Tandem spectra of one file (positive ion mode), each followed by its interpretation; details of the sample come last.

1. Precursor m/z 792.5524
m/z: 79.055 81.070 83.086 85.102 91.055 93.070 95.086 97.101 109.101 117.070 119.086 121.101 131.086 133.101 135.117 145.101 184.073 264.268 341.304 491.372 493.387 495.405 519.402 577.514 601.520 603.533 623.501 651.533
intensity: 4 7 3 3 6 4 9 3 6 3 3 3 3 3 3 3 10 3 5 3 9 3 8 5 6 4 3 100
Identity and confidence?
The ion is C45H79NO8P+. RT = 13.0 min Collision energy 25.

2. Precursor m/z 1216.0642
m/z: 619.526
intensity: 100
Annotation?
The ion is C74H144NaO10+. Another ion of the same compound would help confirm this. Much of the strong signal is not assigned to this ion. RT = 13.0 min Collision energy 25.

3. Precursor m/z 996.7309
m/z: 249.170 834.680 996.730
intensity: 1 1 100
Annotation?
A weak lead: Hex2Cer 42:1;O2, C54H103NO13, [M+Na]+. Another ion of the same compound would help confirm this. (p = 0.52). RT = 13.0 min Collision energy 25.
Peak formulas, by exact mass: 249.170 = C12H25O5+ | 834.680 = C48H93NNaO8+ | 996.730 = precursor

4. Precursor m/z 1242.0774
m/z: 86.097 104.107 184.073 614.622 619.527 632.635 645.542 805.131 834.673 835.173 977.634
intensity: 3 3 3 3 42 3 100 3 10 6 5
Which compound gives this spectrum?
Best ion formula, uncertain: C78H145O10+. Another ion of the same compound would help confirm this. Much of the strong signal is not assigned to this ion. RT = 13.0 min Collision energy 25.

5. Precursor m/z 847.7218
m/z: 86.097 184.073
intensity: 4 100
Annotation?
Best ion formula, uncertain: C48H100N2O7P+. (p = 0.82). RT = 13.0 min Collision energy 25.
Peak formulas, by exact mass: 86.097 = C5H12N+ | 184.073 = C5H15NO4P+

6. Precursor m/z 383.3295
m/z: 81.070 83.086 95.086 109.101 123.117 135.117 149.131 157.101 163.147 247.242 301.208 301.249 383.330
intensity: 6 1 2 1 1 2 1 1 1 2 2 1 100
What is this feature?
Ion C27H43O+, likely [M+H]+ of C27H42O; structure open. Class: Steroids and steroid derivatives. (p = 0.76). RT = 13.0 min Collision energy 25.
Structure candidates, most likely first: 3,5-cholestadien-7-one, CC(C)CCCC(C)C1CCC2C3C(=O)C=C4C=CCCC4(C)C3CCC12C as [M+H]+ 51% | CC(C)CCCC(C)C1CCC2C3=CC=C4CC(=O)CCC4(C)C3CCC21C as [M+H]+ 13% | 7-Oxocholesterol, CC(C)CCCC(C)C1CCC2C3C(=O)C=C4CC(O)CCC4(C)C3CCC12C as [M+H-H2O]+ 4% | CC(C)CCCC(C)C1CCC2C3C(C=O)=C4C=CCCC4(C)C3CCC12C as [M+H]+ 4% | none of these 28%
Peak formulas, by exact mass: 81.070 = C6H9+ | 83.086 = C6H11+ | 95.086 = C7H11+ | 109.101 = C8H13+ | 123.117 = C9H15+ | 135.117 = C10H15+ | 157.101 = C12H13+ | 163.147 = C12H19+ | 247.242 = C18H31+ | 383.330 = precursor

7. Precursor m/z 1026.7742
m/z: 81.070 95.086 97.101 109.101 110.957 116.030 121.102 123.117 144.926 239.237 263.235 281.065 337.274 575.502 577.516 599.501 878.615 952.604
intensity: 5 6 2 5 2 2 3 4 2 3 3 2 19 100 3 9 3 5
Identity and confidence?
Fragments with one fitting formula: 109.101 C8H13+, 95.086 C7H11+, 81.070 C6H9+. Formula: undetermined. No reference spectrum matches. RT = 13.0 min Collision energy 25.

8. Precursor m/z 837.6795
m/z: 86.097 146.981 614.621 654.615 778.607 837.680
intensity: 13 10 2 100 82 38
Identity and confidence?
Likely the lipid SM 42:1;O2 (C47H95N2O6P, [M+Na]+). (p = 0.84). RT = 13.0 min Collision energy 25.
Peak formulas, by exact mass: 86.097 = C5H12N+ | 146.981 = C2H5NaO4P+ | 654.615 = C42H81NNaO2+ | 778.607 = C44H86NNaO6P+ (loss of C3H9N) | 837.680 = precursor

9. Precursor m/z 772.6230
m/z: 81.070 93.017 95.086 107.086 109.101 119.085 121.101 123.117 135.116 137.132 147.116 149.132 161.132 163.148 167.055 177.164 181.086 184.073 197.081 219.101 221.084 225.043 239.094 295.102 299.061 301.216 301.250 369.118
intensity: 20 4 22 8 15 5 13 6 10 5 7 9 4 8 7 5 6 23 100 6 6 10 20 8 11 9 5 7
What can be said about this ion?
Best ion formula, uncertain: C51H82NO4+. (p = 0.69). RT = 13.0 min Collision energy 25.
Structure candidates for C51H78O4 [M+NH4]+, most likely first: C=CCC(C)=CCCC(C)=CCCC(C)=CCCC(C)=CCCC(C)=CCCC(C)=CCCC(C)=CCCC(C)=CCc1c(C)c(O)c(OC)c(OC)c1O (in silico) 17% | none of these 83%
Peak formulas, by exact mass: 81.070 = C6H9+ | 95.086 = C7H11+ | 107.086 = C8H11+ | 109.101 = C8H13+ | 119.085 = C9H11+ | 121.101 = C9H13+ | 123.117 = C9H15+ | 135.116 = C10H15+ | 137.132 = C10H17+ | 149.132 = C11H17+ | 161.132 = C12H17+ | 163.148 = C12H19+ | 177.164 = C13H21+ | 181.086 = C10H13O3+ | 184.073 = C9H12O4+• | 197.081 = C10H13O4+ | 225.043 = C13H7NO3+• | 239.094 = C15H13NO2+• | 301.216 = C20H29O2+

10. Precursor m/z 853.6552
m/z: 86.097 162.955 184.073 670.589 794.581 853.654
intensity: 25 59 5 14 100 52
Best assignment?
A weak lead: SM 42:1;O2, C47H95N2O6P, [M+K]+. Another ion of the same compound would help confirm this. (p = 0.63). RT = 13.0 min Collision energy 25.
Peak formulas, by exact mass: 86.097 = C5H12N+ | 794.581 = C44H86KNO6P+ (loss of C3H9N) | 853.654 = precursor

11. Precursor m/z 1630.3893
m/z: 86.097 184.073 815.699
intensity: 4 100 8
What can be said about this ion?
Likely the lipid SM 42:1;O2 (C47H95N2O6P, [2M+H]+). Another ion of the same compound would help confirm this. (p = 0.81). RT = 13.1 min Collision energy 25.

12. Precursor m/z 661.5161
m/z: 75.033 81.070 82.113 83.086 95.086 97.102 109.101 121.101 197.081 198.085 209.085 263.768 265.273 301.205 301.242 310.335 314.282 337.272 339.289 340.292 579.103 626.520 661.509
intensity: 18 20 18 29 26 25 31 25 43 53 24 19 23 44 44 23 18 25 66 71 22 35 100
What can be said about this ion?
Fragments with one fitting formula: 121.101 C9H13+, 109.101 C8H13+, 97.102 C7H13+, 95.086 C7H11+, 83.086 C6H11+, 81.070 C6H9+. Formula: undetermined. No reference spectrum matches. RT = 13.1 min Collision energy 25.

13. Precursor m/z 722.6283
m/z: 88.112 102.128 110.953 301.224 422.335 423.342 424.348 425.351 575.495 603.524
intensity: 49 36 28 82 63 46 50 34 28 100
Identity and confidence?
Best ion formula, uncertain: C44H84NO6+. Another ion of the same compound would help confirm this. RT = 13.1 min Collision energy 25.

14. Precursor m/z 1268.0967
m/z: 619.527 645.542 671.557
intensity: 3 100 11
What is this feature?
Best ion formula, uncertain: C78H148NaO10+. Much of the strong signal is not assigned to this ion. RT = 13.1 min Collision energy 25.

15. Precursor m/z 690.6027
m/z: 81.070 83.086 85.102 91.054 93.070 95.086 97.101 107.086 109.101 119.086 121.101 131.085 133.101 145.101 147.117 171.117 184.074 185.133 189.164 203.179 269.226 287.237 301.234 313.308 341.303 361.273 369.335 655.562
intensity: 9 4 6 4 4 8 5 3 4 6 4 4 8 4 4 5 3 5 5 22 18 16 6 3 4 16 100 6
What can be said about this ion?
The ion is C43H80NO5+. RT = 13.1 min Collision energy 25.

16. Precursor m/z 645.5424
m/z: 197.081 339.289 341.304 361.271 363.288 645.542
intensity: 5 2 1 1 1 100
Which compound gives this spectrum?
Best ion formula, uncertain: C39H74NaO5+. Class: Glycerolipids. (p = 0.66). RT = 13.1 min Collision energy 25.
Peak formulas, by exact mass: 197.081 = C10H13O4+ | 361.271 = C21H38NaO3+ | 363.288 = C21H40NaO3+ | 645.542 = precursor

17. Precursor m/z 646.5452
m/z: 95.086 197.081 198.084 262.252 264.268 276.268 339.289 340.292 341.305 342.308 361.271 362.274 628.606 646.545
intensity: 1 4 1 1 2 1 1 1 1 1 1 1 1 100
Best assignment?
Best ion formula, uncertain: C39H74NaO5+. The selected precursor is its M+1 isotope peak. RT = 13.1 min Collision energy 25.

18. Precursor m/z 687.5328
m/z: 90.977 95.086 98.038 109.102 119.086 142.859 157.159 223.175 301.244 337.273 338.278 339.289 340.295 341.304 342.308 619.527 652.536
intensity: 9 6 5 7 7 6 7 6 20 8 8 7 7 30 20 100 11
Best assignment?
Best ion formula, uncertain: C41H76KO5+. Another ion of the same compound would help confirm this. RT = 13.1 min Collision energy 25.

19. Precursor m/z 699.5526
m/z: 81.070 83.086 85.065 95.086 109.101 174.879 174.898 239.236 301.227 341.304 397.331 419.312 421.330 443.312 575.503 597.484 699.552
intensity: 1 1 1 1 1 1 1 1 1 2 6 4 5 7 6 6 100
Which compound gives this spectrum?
The ion is C42H76NaO6+. Class: Glycerolipids. (p = 0.99). RT = 13.1 min Collision energy 25.
Peak formulas, by exact mass: 81.070 = C6H9+ | 83.086 = C6H11+ | 85.065 = C5H9O+ | 95.086 = C7H11+ | 109.101 = C8H13+ | 419.312 = C24H44NaO4+ | 597.484 = C37H66NaO4+ | 699.552 = precursor

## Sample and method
Sample origin: Mus musculus
MS platform: Thermo Q Exactive Plus Orbitrap
Sample: treatment: 24 h fasting, no NAC; material: liver; method: positive mode, reversed phase C18; genotype: wild type; chromatography: Reversed phase; ACQUITY UPLC CSH C18 (100 x 2.1mm,1.7um)
Data set: Lipidomics study on the effect of LBP protein on hepatic lipid composition in mice
Repository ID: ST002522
